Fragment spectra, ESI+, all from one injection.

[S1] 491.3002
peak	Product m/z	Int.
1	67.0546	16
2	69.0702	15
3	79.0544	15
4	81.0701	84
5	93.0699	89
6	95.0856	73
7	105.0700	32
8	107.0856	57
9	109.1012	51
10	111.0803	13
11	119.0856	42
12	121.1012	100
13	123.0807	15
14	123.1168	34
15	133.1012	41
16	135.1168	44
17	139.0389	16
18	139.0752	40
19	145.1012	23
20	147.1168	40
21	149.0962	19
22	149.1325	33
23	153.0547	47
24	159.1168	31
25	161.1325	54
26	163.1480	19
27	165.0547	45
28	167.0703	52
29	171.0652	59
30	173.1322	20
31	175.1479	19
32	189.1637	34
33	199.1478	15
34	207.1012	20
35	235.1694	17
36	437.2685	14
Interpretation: Ion formula probably C28H43O7+. Eluted at 5.6 min.
Structure candidates for C28H42O7 [M+H]+, most likely first: 15% CC(CCC(=O)O)C1CCC2C3C(OC(=O)CCC(=O)O)CC4CC(=O)CCC4(C)C3CCC12C | 85% other
Annotated peaks: 67.0546 C5H7+ | 69.0702 C5H9+ | 79.0544 C6H7+ | 81.0701 C6H9+ | 93.0699 C7H9+ | 95.0856 C7H11+ | 105.0700 C8H9+ | 107.0856 C8H11+ | 109.1012 C8H13+ | 111.0803 C7H11O+ | 119.0856 C9H11+ | 123.0807 C8H11O+ | 123.1168 C9H15+ | 139.0389 C7H7O3+ | 139.0752 C8H11O2+ | 145.1012 C11H13+ | 147.1168 C11H15+ | 149.0962 C10H13O+ | 149.1325 C11H17+ | 153.0547 C8H9O3+ | 159.1168 C12H15+ | 161.1325 C12H17+ | 163.1480 C12H19+ | 165.0547 C9H9O3+ | 167.0703 C9H11O3+ | 171.0652 C8H11O4+ | 173.1322 C13H17+ | 175.1479 C13H19+ | 189.1637 C14H21+ | 199.1478 C15H19+ | 207.1012 C12H15O3+ | 235.1694 C15H23O2+ | 437.2685 C28H37O4+ (3 H2O lost)

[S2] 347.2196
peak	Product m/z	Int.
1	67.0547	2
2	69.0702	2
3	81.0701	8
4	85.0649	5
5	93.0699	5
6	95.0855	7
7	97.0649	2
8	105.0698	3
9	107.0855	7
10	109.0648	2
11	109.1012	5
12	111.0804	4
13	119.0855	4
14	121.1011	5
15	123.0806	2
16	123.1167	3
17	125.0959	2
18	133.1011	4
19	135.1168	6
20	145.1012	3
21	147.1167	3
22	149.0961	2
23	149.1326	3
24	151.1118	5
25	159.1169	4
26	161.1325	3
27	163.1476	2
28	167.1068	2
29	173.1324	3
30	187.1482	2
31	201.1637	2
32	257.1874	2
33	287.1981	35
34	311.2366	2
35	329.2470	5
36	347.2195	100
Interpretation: Ion formula probably C19H32NaO4+. Another ion of the same compound would help confirm this. Eluted at 5.7 min.
Annotated peaks: 67.0547 C5H7+ | 69.0702 C5H9+ | 81.0701 C6H9+ | 85.0649 C5H9O+ | 93.0699 C7H9+ | 95.0855 C7H11+ | 97.0649 C6H9O+ | 105.0698 C8H9+ | 107.0855 C8H11+ | 109.0648 C7H9O+ | 109.1012 C8H13+ | 111.0804 C7H11O+ | 119.0855 C9H11+ | 123.0806 C8H11O+ | 123.1167 C9H15+ | 125.0959 C8H13O+ | 145.1012 C11H13+ | 147.1167 C11H15+ | 149.0961 C10H13O+ | 149.1326 C11H17+ | 151.1118 C10H15O+ | 159.1169 C12H15+ | 161.1325 C12H17+ | 163.1476 C12H19+ | 167.1068 C10H15O2+ | 173.1324 C13H17+ | 187.1482 C14H19+ | 201.1637 C15H21+ | 257.1874 C16H26NaO+ (C3H6O3 lost) | 287.1981 C17H28NaO2+ (C2H4O2 lost) | 347.2195 C19H32NaO4+ precursor

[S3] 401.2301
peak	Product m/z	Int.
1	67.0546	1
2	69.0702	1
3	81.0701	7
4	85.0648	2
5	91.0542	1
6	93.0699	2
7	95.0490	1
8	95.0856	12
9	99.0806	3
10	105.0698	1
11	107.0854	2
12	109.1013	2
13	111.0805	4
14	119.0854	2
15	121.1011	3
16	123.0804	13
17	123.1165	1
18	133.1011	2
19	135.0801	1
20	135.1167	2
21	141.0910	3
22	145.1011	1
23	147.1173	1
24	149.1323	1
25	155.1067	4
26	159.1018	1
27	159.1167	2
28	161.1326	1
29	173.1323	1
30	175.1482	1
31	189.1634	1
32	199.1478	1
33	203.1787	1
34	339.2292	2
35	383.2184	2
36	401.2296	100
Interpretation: Ion formula probably C22H34NaO5+. Eluted at 5.7 min.
Annotated peaks: 67.0546 C5H7+ | 69.0702 C5H9+ | 81.0701 C6H9+ | 85.0648 C5H9O+ | 91.0542 C7H7+ | 93.0699 C7H9+ | 95.0490 C6H7O+ | 95.0856 C7H11+ | 99.0806 C6H11O+ | 105.0698 C8H9+ | 107.0854 C8H11+ | 109.1013 C8H13+ | 111.0805 C7H11O+ | 119.0854 C9H11+ | 123.0804 C8H11O+ | 123.1165 C9H15+ | 135.0801 C9H11O+ | 141.0910 C8H13O2+ | 145.1011 C11H13+ | 147.1173 C11H15+ | 149.1323 C11H17+ | 155.1067 C9H15O2+ | 159.1018 C8H15O3+ | 159.1167 C12H15+ | 161.1326 C12H17+ | 173.1323 C13H17+ | 175.1482 C13H19+ | 189.1634 C14H21+ | 199.1478 C15H19+ | 203.1787 C15H23+ | 339.2292 C21H32NaO2+ (CH2O3 lost) | 383.2184 C22H32NaO4+ (H2O lost) | 401.2296 C22H34NaO5+ precursor

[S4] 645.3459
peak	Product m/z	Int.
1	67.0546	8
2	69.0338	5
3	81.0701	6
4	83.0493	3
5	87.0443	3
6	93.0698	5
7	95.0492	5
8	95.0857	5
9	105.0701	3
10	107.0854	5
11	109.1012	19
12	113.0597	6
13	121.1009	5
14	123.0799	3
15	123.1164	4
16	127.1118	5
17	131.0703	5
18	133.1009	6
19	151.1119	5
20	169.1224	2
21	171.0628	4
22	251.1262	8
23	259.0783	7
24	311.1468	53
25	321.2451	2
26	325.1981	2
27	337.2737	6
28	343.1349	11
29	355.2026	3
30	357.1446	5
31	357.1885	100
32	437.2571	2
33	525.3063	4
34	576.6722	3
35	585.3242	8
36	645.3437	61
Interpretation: Low-mass fragments fit 131.0703 C6H11O3+, 127.1118 C8H15O+, 113.0597 C6H9O2+, 109.1012 C8H13+, 81.0701 C6H9+, 69.0338 C4H5O+, 67.0546 C5H7+. Formula candidates: C30H54NaO13+ (score 0.25, explains 91%). Eluted at 5.7 min.

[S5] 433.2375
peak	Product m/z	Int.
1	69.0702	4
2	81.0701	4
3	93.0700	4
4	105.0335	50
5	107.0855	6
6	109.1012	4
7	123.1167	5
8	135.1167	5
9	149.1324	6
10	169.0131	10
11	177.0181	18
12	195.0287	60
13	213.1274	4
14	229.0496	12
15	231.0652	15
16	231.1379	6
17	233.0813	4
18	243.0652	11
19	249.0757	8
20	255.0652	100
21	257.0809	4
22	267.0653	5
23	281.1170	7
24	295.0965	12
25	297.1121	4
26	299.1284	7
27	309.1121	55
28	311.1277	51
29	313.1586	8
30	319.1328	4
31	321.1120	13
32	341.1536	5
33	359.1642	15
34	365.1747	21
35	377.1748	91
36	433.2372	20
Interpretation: Ion formula probably C28H33O4+. Eluted at 5.7 min.
Annotated peaks: 105.0335 C7H5O+ | 107.0855 C8H11+ | 123.1167 C9H15+ | 149.1324 C11H17+ | 177.0181 C9H5O4+ | 229.0496 C13H9O4+ | 231.0652 C13H11O4+ | 231.1379 C15H19O2+ | 243.0652 C14H11O4+ | 255.0652 C15H11O4+ | 267.0653 C16H11O4+ | 281.1170 C18H17O3+ | 295.0965 C18H15O4+ | 297.1121 C18H17O4+ | 299.1284 C18H19O4+ | 309.1121 C19H17O4+ | 311.1277 C19H19O4+ | 313.1586 C23H21O+ | 321.1120 C20H17O4+ | 359.1642 C24H23O3+ (C4H10O lost) | 365.1747 C23H25O4+ (C5H8 lost) | 377.1748 C24H25O4+ (C4H8 lost) | 433.2372 C28H33O4+ precursor

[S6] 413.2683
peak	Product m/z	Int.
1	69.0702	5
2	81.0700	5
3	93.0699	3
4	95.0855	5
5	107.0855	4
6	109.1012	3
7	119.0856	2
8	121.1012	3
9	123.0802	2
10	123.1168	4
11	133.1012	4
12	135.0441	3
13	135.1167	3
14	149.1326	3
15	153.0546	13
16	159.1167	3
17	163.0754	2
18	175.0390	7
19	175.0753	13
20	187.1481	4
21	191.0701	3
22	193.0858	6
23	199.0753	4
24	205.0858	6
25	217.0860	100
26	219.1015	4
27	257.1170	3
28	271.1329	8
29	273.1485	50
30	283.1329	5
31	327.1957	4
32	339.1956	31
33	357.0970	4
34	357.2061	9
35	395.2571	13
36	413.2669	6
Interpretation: Ion formula probably C26H37O4+. This scan alone may not settle the call. Eluted at 5.7 min.
Annotated peaks: 69.0702 C5H9+ | 81.0700 C6H9+ | 95.0855 C7H11+ | 107.0855 C8H11+ | 153.0546 C8H9O3+ | 175.0390 C10H7O3+ | 175.0753 C11H11O2+ | 187.1481 C14H19+ | 193.0858 C11H13O3+ | 199.0753 C13H11O2+ | 205.0858 C12H13O3+ | 217.0860 C13H13O3+ | 271.1329 C17H19O3+ | 273.1485 C17H21O3+ | 283.1329 C18H19O3+ | 339.1956 C22H27O3+ (C4H10O lost) | 357.2061 C22H29O4+ (C4H8 lost) | 395.2571 C26H35O3+ (H2O lost) | 413.2669 C26H37O4+ precursor

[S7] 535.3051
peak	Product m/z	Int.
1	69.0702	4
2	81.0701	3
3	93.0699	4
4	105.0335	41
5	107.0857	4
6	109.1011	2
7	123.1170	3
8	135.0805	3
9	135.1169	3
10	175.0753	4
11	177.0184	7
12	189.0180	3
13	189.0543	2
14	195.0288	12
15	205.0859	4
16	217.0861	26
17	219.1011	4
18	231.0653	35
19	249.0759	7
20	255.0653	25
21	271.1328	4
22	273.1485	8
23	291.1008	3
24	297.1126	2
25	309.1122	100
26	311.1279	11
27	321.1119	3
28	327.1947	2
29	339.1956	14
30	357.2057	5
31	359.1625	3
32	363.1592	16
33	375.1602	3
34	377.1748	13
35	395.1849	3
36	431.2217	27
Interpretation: Likely formula C33H42O6 ([M+H]+, ion C33H43O6+). Eluted at 5.7 min.
Annotated peaks: 69.0702 C5H9+ | 105.0335 C7H5O+ | 107.0857 C8H11+ | 175.0753 C11H11O2+ | 177.0184 C9H5O4+ | 195.0288 C9H7O5+ | 217.0861 C13H13O3+ | 231.0653 C13H11O4+ | 249.0759 C13H13O5+ | 255.0653 C15H11O4+ | 273.1485 C17H21O3+ | 309.1122 C19H17O4+ | 311.1279 C19H19O4+ | 339.1956 C22H27O3+ | 357.2057 C22H29O4+ | 363.1592 C23H23O4+ | 377.1748 C24H25O4+ | 431.2217 C28H31O4+

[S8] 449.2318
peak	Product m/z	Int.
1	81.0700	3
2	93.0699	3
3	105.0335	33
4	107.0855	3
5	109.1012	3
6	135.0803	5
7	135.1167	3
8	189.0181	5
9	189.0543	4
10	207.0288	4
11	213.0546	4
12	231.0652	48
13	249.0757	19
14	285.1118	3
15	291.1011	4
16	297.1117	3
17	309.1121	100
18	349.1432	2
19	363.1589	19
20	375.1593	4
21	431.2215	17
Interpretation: Likely formula C28H32O5 ([M+H]+, ion C28H33O5+). Likely class: Benzene and substituted derivatives. Eluted at 5.7 min.
Annotated peaks: 105.0335 C7H5O+ | 135.0803 C9H11O+ | 213.0546 C13H9O3+ | 231.0652 C13H11O4+ | 249.0757 C13H13O5+ | 309.1121 C19H17O4+ | 363.1589 C23H23O4+ (C5H10O lost) | 375.1593 C24H23O4+ (C4H10O lost) | 431.2215 C28H31O4+ (H2O lost)

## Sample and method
Source given for the study: environmental samples
Acquired on: Q Exactive
Method: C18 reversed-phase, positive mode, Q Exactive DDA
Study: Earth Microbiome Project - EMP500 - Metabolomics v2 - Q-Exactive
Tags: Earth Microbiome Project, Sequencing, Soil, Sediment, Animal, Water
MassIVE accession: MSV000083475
